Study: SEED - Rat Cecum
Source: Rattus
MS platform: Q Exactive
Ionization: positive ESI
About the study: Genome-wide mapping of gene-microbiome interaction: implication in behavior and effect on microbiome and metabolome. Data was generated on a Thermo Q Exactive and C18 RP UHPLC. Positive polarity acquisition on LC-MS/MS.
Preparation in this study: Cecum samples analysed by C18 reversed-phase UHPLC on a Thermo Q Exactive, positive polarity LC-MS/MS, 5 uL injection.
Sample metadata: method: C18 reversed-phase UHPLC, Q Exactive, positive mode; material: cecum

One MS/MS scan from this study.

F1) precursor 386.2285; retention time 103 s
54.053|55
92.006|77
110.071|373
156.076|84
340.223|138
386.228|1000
Precursor loses CH2O2 to 340.223. Ranked ion formulas (unconfirmed): C18H32N3O6+, score 0.84. If right, neutral C18H31N3O6, [M+H]+. Under C18H32N3O6+: peaks explained: 340.223 C17H30N3O4+, 156.076 C6H10N3O2+, 110.071 C5H8N3+.
